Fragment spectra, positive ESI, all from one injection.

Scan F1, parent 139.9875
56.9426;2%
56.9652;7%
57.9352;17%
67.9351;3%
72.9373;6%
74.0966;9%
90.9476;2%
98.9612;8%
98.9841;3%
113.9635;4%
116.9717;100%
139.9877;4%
Reads as inorganic or metal-containing ion. RT 416 s.

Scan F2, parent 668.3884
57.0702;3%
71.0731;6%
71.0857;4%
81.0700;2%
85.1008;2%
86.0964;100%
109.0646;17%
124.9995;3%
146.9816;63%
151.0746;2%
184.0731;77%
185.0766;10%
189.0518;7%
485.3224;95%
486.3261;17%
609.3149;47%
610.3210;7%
Best ion formula, uncertain: C33H60NNaO9P+. RT 417 s.
Peak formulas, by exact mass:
- 86.0964 C5H12N+
- 109.0646 C7H9O+
- 146.9816 C2H5NaO4P+
- 609.3149 C30H51NaO9P+ (loss of C3H9N)

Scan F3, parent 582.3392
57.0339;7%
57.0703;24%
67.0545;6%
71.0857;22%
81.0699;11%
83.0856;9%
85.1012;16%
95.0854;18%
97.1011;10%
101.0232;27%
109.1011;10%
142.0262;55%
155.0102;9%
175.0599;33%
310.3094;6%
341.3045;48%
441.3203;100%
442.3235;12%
A weak lead: PE 22:1;O2, C27H52NO10P, [M+H]+. RT 418 s.
Peak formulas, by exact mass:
- 57.0339 C3H5O+
- 57.0703 C4H9+
- 67.0545 C5H7+
- 71.0857 C5H11+
- 81.0699 C6H9+
- 83.0856 C6H11+
- 85.1012 C6H13+
- 95.0854 C7H11+
- 97.1011 C7H13+
- 101.0232 C4H5O3+
- 109.1011 C8H13+
- 142.0262 C2H9NO4P+
- 155.0102 C3H8O5P+
- 175.0599 C7H11O5+
- 310.3094 C20H40NO+
- 341.3045 C21H41O3+
- 441.3203 C25H45O6+

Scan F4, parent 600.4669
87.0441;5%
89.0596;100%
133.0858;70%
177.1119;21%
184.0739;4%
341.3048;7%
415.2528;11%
[M+NH4]+ of C30H62O10; probably Polidocanol, CCCCCCCCCCCCOCCOCCOCCOCCOCCOCCOCCOCCOCCO or a near isomer. Likely class: Organooxygen compounds. RT 418 s.
Chance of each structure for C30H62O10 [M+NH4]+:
- Polidocanol, CCCCCCCCCCCCOCCOCCOCCOCCOCCOCCOCCOCCOCCO, p=0.87
- not listed, p=0.13
Peak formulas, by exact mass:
- 87.0441 C4H7O2+
- 89.0596 C4H9O2+
- 133.0858 C6H13O3+
- 177.1119 C8H17O4+
- 415.2528 C18H39O10+

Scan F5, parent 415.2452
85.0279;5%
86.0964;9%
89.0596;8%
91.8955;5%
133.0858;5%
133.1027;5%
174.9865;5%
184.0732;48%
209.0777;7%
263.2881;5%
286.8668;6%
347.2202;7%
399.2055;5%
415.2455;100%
Low-mass fragments fit 133.0858 C6H13O3+, 89.0596 C4H9O2+, 86.0964 C5H12N+, 85.0279 C4H5O2+. Often a marker: 89.0596 (polyethylene glycol unit); isomers are possible. RT 418 s.

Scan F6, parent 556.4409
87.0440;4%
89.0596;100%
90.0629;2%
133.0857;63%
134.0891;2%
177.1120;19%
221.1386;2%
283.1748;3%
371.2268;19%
[M+NH4]+ of C28H58O9; probably Octaethylene glycol monododecyl ether, CCCCCCCCCCCCOCCOCCOCCOCCOCCOCCOCCOCCO or a near isomer. Likely class: Organooxygen compounds. RT 418 s.
Chance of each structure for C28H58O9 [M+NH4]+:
- Octaethylene glycol monododecyl ether, CCCCCCCCCCCCOCCOCCOCCOCCOCCOCCOCCOCCO, p=0.75
- not listed, p=0.25
Peak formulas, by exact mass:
- 89.0596 C4H9O2+
- 133.0857 C6H13O3+
- 177.1120 C8H17O4+
- 371.2268 C16H35O9+

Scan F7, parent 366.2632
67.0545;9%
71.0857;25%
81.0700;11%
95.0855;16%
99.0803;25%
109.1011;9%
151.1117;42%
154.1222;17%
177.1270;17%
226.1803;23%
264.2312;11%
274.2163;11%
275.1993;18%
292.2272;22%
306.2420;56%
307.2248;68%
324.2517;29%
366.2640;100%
The ion is C21H36NO4+. RT 419 s.
Peak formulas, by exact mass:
- 67.0545 C5H7+
- 71.0857 C5H11+
- 81.0700 C6H9+
- 95.0855 C7H11+
- 99.0803 C6H11O+
- 109.1011 C8H13+
- 151.1117 C10H15O+
- 154.1222 C9H16NO+
- 177.1270 C12H17O+
- 226.1803 C13H24NO2+
- 264.2312 C17H30NO+
- 274.2163 C18H28NO+ (loss of C3H8O3)
- 275.1993 C18H27O2+ (loss of C3H9NO2)
- 292.2272 C18H30NO2+ (loss of C3H6O2)
- 306.2420 C19H32NO2+ (loss of C2H4O2)
- 324.2517 C19H34NO3+ (loss of C2H2O)
- 366.2640 C21H36NO4+ (precursor)

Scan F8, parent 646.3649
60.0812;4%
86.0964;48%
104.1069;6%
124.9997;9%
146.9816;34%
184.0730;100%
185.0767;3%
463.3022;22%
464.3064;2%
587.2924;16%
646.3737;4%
Best ion formula, uncertain: C30H58NNaO10P+. RT 420 s.
Peak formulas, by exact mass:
- 86.0964 C5H12N+
- 104.1069 C5H14NO+
- 146.9816 C2H5NaO4P+
- 463.3022 C25H44NaO6+
- 587.2924 C27H49NaO10P+ (loss of C3H9N)
- 646.3737 C30H58NNaO10P+ (precursor)

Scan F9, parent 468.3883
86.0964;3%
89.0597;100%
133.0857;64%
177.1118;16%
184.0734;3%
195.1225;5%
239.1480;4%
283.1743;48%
Likely formula C24H50O7 ([M+NH4]+, ion C24H54NO7+). Likely class: Organooxygen compounds. RT 421 s.
Chance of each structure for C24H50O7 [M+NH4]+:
- Hexaethylene glycol monododecyl ether, CCCCCCCCCCCCOCCOCCOCCOCCOCCOCCO, p=0.38
- CCCCCCCCCCC(C)OCCOCCOCCOCCOCCOCCO (in silico), p=0.05
- not listed, p=0.57
Peak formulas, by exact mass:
- 195.1225 C8H19O5+
- 239.1480 C10H23O6+
- 283.1743 C12H27O7+

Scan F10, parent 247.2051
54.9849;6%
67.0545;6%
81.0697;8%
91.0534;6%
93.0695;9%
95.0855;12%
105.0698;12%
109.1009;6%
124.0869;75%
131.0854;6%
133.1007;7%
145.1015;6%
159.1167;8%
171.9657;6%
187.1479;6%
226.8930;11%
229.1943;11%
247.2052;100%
Best ion formula, uncertain: C17H27O+. RT 422 s.

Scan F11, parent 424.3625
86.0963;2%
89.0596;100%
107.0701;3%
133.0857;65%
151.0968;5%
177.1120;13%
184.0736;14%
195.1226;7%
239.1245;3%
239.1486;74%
[M+NH4]+ of C22H46O6; probably Laureth-5, CCCCCCCCCCCCOCCOCCOCCOCCOCCO or a near isomer. RT 422 s.
Chance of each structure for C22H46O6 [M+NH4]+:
- Laureth-5, CCCCCCCCCCCCOCCOCCOCCOCCOCCO, p=0.48
- CCCCCCCCCCC(C)OCCOCCOCCOCCOCCO, p=0.17
- CCCCCCCCCC(CC)OCCOCCOCCOCCOCCO, p=0.09
- CCCCCCCC(CCCC)OCCOCCOCCOCCOCCO, p=0.04
- not listed, p=0.22
Peak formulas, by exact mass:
- 151.0968 C6H15O4+
- 195.1226 C8H19O5+
- 239.1486 C10H23O6+

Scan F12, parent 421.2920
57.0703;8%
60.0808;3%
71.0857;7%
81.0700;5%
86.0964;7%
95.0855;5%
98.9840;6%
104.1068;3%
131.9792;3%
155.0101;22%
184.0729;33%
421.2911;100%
Low-mass fragments fit 104.1068 C5H14NO+, 95.0855 C7H11+, 86.0964 C5H12N+, 81.0700 C6H9+, 71.0857 C5H11+, 60.0808 C3H10N+, 57.0703 C4H9+. RT 424 s.

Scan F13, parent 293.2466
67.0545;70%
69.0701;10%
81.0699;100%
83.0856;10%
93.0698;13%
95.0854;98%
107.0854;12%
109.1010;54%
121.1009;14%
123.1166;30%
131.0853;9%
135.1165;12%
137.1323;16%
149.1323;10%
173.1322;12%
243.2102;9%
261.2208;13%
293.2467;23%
A weak lead: FA 18:3 methyl ester, C19H32O2, [M+H]+. RT 424 s.
Peak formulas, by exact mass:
- 67.0545 C5H7+
- 69.0701 C5H9+
- 81.0699 C6H9+
- 83.0856 C6H11+
- 93.0698 C7H9+
- 95.0854 C7H11+
- 107.0854 C8H11+
- 109.1010 C8H13+
- 121.1009 C9H13+
- 123.1166 C9H15+
- 131.0853 C10H11+
- 135.1165 C10H15+
- 137.1323 C10H17+
- 149.1323 C11H17+
- 243.2102 C18H27+ (loss of CH6O2)
- 261.2208 C18H29O+ (loss of CH4O)
- 293.2467 C19H33O2+ (precursor)

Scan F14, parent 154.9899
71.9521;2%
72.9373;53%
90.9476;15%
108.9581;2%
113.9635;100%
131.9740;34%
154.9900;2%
Reads as inorganic or metal-containing ion. RT 424 s.

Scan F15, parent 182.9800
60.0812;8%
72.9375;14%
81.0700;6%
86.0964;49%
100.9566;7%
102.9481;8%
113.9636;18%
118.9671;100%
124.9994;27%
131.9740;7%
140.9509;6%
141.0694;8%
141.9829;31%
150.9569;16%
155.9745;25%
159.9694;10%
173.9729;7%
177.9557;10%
Reads as inorganic or metal-containing ion. RT 425 s.

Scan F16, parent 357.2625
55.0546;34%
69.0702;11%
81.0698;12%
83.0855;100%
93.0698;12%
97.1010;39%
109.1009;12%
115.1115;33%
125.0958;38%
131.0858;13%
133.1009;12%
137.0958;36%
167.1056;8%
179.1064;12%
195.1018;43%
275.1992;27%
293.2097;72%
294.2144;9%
Best ion formula, uncertain: C20H37O5+. This ion alone may not settle the call. RT 426 s.
Peak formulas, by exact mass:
- 55.0546 C4H7+
- 69.0702 C5H9+
- 81.0698 C6H9+
- 83.0855 C6H11+
- 93.0698 C7H9+
- 97.1010 C7H13+
- 109.1009 C8H13+
- 115.1115 C7H15O+
- 125.0958 C8H13O+
- 131.0858 C10H11+
- 133.1009 C10H13+
- 137.0958 C9H13O+
- 167.1056 C10H15O2+
- 179.1064 C11H15O2+
- 195.1018 C11H15O3+
- 275.1992 C18H27O2+ (loss of C2H10O3)
- 293.2097 C18H29O3+ (loss of C2H8O2)

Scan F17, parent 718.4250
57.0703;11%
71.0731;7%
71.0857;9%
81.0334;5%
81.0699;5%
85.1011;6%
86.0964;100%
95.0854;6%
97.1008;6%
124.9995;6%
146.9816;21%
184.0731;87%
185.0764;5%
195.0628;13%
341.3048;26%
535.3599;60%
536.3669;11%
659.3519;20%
A weak lead: PC 26:1;O3, C34H66NO11P, [M+Na]+. RT 427 s.
Peak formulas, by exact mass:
- 57.0703 C4H9+
- 71.0857 C5H11+
- 81.0334 C5H5O+
- 81.0699 C6H9+
- 85.1011 C6H13+
- 86.0964 C5H12N+
- 95.0854 C7H11+
- 97.1008 C7H13+
- 146.9816 C2H5NaO4P+
- 195.0628 C8H12NaO4+
- 341.3048 C21H41O3+
- 535.3599 C29H52NaO7+
- 536.3669 C25H56NNaO7P+
- 659.3519 C31H57NaO11P+ (loss of C3H9N)

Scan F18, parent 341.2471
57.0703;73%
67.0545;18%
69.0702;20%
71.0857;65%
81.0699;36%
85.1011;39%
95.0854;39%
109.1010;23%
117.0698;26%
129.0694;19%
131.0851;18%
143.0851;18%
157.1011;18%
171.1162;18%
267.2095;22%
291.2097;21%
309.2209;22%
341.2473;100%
Best ion formula, uncertain: C23H33O2+. RT 427 s.
Peak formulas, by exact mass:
- 57.0703 C4H9+
- 67.0545 C5H7+
- 69.0702 C5H9+
- 71.0857 C5H11+
- 81.0699 C6H9+
- 85.1011 C6H13+
- 95.0854 C7H11+
- 109.1010 C8H13+
- 117.0698 C9H9+
- 129.0694 C10H9+
- 131.0851 C10H11+
- 143.0851 C11H11+
- 157.1011 C12H13+
- 171.1162 C13H15+
- 267.2095 C20H27+ (loss of C3H6O2)
- 291.2097 C22H27+ (loss of CH6O2)
- 309.2209 C22H29O+ (loss of CH4O)
- 341.2473 C23H33O2+ (precursor)

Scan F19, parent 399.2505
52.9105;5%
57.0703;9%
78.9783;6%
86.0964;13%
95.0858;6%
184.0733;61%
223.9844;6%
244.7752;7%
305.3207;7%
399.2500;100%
Tentative formulas, best first: C17H39N2O6S+ 0.10. Low-mass fragments fit 95.0858 C7H11+, 86.0964 C5H12N+, 57.0703 C4H9+. RT 428 s.

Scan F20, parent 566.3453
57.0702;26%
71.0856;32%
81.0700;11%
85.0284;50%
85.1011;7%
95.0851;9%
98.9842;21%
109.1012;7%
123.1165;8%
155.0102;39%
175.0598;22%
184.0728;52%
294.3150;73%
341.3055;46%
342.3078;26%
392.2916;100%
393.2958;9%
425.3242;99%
Best ion formula, uncertain: C27H53NO9P+. RT 428 s.
Peak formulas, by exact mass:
- 57.0702 C4H9+
- 71.0856 C5H11+
- 81.0700 C6H9+
- 85.0284 C4H5O2+
- 85.1011 C6H13+
- 95.0851 C7H11+
- 98.9842 H4O4P+
- 109.1012 C8H13+
- 123.1165 C9H15+
- 155.0102 C3H8O5P+
- 175.0598 C7H11O5+
- 184.0728 C5H15NO4P+
- 294.3150 C20H40N+
- 341.3055 C21H41O3+
- 392.2916 C20H43NO4P+
- 425.3242 C25H45O5+

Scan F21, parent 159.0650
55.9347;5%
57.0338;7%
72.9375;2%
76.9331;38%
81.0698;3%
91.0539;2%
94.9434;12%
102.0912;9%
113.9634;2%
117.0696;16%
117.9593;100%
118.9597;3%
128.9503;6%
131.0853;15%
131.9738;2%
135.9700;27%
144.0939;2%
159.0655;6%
Reads as inorganic or metal-containing ion. A better scan would help confirm this. RT 428 s.

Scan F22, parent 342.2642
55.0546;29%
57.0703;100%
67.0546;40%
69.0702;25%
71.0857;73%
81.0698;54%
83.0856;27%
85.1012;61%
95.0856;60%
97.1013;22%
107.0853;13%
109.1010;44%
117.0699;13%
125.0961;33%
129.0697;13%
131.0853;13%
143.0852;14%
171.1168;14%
Best ion formula, uncertain: C19H36NO4+. RT 429 s.
Peak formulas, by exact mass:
- 55.0546 C4H7+
- 57.0703 C4H9+
- 67.0546 C5H7+
- 69.0702 C5H9+
- 71.0857 C5H11+
- 81.0698 C6H9+
- 83.0856 C6H11+
- 85.1012 C6H13+
- 95.0856 C7H11+
- 97.1013 C7H13+
- 107.0853 C8H11+
- 109.1010 C8H13+
- 117.0699 C9H9+
- 125.0961 C8H13O+
- 129.0697 C10H9+
- 131.0853 C10H11+
- 143.0852 C11H11+
- 171.1168 C13H15+

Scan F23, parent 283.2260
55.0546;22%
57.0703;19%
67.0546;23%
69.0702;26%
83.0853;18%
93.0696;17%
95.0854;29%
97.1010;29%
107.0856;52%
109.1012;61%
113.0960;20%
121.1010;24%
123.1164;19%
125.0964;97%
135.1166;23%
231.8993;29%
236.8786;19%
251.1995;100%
A weak lead: FA 16:2;O methyl ester, C17H30O3, [M+H]+. RT 429 s.
Peak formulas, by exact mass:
- 55.0546 C4H7+
- 57.0703 C4H9+
- 67.0546 C5H7+
- 69.0702 C5H9+
- 83.0853 C6H11+
- 93.0696 C7H9+
- 95.0854 C7H11+
- 97.1010 C7H13+
- 107.0856 C8H11+
- 109.1012 C8H13+
- 113.0960 C7H13O+
- 121.1010 C9H13+
- 123.1164 C9H15+
- 125.0964 C8H13O+
- 135.1166 C10H15+
- 251.1995 C16H27O2+ (loss of CH4O)

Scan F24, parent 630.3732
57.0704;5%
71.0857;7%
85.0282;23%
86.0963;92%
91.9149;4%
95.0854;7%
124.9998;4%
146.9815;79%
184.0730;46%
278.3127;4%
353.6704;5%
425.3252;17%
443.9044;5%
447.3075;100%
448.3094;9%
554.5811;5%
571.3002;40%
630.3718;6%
A weak lead: PC 22:1;O, C30H58NO9P, [M+Na]+. RT 431 s.
Peak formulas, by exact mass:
- 57.0704 C4H9+
- 71.0857 C5H11+
- 85.0282 C4H5O2+
- 86.0963 C5H12N+
- 95.0854 C7H11+
- 146.9815 C2H5NaO4P+
- 425.3252 C25H45O5+
- 447.3075 C25H44NaO5+
- 571.3002 C27H49NaO9P+ (loss of C3H9N)
- 630.3718 C30H58NNaO9P+ (precursor)

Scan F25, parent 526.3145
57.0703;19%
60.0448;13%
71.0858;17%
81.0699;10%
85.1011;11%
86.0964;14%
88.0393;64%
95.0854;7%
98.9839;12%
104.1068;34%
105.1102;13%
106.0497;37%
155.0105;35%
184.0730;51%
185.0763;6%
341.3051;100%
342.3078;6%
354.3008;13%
A weak lead: LPS 18:0, C24H48NO9P, [M+H]+. RT 433 s.
Peak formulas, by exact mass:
- 57.0703 C4H9+
- 60.0448 C2H6NO+
- 71.0858 C5H11+
- 81.0699 C6H9+
- 85.1011 C6H13+
- 86.0964 C5H12N+
- 88.0393 C3H6NO2+
- 95.0854 C7H11+
- 98.9839 H4O4P+
- 104.1068 C5H14NO+
- 106.0497 C3H8NO3+
- 155.0105 C3H8O5P+
- 184.0730 C5H15NO4P+
- 341.3051 C21H41O3+
- 354.3008 C21H40NO3+

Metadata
Species: Mus musculus
MS platform: Q Exactive
Preparation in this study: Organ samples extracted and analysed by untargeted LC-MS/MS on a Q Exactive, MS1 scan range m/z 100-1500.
Material: heart
Sex: female
Project: ABX 3D Mouse Plates 22-28
